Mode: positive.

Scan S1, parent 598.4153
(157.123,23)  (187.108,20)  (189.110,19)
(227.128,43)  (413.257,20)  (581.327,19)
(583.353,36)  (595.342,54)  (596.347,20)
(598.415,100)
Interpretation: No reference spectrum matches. Formula: undetermined. Low-mass fragments fit 157.123 C9H17O2+. Retention 5.9 min.

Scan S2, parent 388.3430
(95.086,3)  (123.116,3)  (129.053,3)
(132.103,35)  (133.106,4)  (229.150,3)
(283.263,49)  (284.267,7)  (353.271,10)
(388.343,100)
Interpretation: [M+H]+ of C22H45NO4; a weak lead is 2-[bis(2-hydroxyethyl)amino]ethyl hexadecanoate, CCCCCCCCCCCCCCCC(=O)OCCN(CCO)CCO or something close to it. Likely class: Fatty Acyls. Estimated probability 0.65. Retention 6.2 min.
Structure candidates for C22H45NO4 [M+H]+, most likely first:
- 2-[bis(2-hydroxyethyl)amino]ethyl hexadecanoate, CCCCCCCCCCCCCCCC(=O)OCCN(CCO)CCO: 0.65
- other: 0.35
Fragment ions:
- 95.086 = C7H11+
- 123.116 = C9H15+
- 132.103 = C6H14NO2+
- 283.263 = C18H35O2+
- 388.343 = C22H46NO4+ (precursor)

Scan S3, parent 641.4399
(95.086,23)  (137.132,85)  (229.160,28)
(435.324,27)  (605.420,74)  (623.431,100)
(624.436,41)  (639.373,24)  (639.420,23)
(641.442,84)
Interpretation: Best ion formula, uncertain: C37H62NaO7+. Estimated probability 0.51. Retention 6.3 min.
Fragment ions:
- 95.086 = C7H11+
- 137.132 = C10H17+
- 229.160 = C16H21O+
- 435.324 = C28H44NaO2+
- 623.431 = C37H60NaO6+
- 641.442 = C37H62NaO7+ (precursor)

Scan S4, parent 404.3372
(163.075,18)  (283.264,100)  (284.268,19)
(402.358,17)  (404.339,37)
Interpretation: [M+NH4]+ of C22H42O5; a weak lead is 2-(2-acetyloxyethoxy)ethyl hexadecanoate, CCCCCCCCCCCCCCCC(=O)OCCOCCOC(C)=O or something close to it. Estimated probability 0.50. Retention 6.3 min.
Structure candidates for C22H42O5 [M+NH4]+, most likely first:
- 2-(2-acetyloxyethoxy)ethyl hexadecanoate, CCCCCCCCCCCCCCCC(=O)OCCOCCOC(C)=O: 0.50
- 2-(3-methoxy-3-oxopropoxy)ethyl hexadecanoate, CCCCCCCCCCCCCCCC(=O)OCCOCCC(=O)OC: 0.07
- other: 0.43
Fragment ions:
- 163.075 = C10H11O2+
- 283.264 = C18H35O2+
- 404.339 = C22H46NO5+ (precursor)

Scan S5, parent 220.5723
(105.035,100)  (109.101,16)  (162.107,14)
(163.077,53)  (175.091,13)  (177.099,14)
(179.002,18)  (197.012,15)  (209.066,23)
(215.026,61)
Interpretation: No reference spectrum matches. Formula: undetermined. Retention 6.4 min.

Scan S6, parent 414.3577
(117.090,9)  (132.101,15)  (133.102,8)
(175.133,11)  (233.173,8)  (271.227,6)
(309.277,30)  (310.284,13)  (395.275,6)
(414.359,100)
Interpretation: Best ion formula, uncertain: C24H48NO4+. Estimated probability 0.85. Retention 6.4 min.
Fragment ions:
- 117.090 = C6H13O2+
- 132.101 = C6H14NO2+
- 133.102 = C10H13+
- 175.133 = C9H19O3+
- 233.173 = C12H25O4+
- 271.227 = C16H31O3+
- 309.277 = C20H37O2+
- 414.359 = C24H48NO4+ (precursor)

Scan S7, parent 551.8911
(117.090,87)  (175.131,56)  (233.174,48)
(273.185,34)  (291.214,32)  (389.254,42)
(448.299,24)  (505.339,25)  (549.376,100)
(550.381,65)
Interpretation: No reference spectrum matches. Formula: undetermined. Retention 7.3 min.

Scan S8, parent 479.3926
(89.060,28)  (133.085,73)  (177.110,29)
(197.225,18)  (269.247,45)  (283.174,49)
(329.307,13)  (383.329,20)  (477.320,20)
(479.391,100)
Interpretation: Best ion formula, uncertain: C26H55O7+. Estimated probability 0.82. Retention 7.6 min.
Structure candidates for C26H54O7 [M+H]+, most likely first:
- 3,6,9,12,15,18-Hexaoxadotriacontan-1-ol, CCCCCCCCCCCCCCOCCOCCOCCOCCOCCOCCO: 0.38
- CCCCCCCCCCOCCOCCOCCOCCOCCOCCCCCCO: 0.08
- CCCCCCCCCCCCCCC(O)COCCOCCOCCOCCOCCO: 0.07
- other: 0.47
Fragment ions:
- 197.225 = C14H29+
- 283.174 = C12H27O7+
- 329.307 = C20H41O3+
- 479.391 = C26H55O7+ (precursor)

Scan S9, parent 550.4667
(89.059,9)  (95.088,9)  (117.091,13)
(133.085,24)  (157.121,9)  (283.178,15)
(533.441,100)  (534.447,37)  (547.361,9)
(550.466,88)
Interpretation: Ion C30H64NO7+, likely [M+NH4]+ of C30H60O7; structure open. This scan alone may not settle the call. Estimated probability 0.79. Retention 8.3 min.
Structure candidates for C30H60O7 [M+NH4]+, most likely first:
- CCCCCCCCC=CCCCCCCCCOCCOCCOCCOCCOCCOCCO: 0.39
- other: 0.61
Fragment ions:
- 117.091 = C6H13O2+
- 533.441 = C30H61O7+
- 550.466 = C30H64NO7+ (precursor)

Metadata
Organism listed for the study: Homo sapiens
Acquired on: maXis
Preparation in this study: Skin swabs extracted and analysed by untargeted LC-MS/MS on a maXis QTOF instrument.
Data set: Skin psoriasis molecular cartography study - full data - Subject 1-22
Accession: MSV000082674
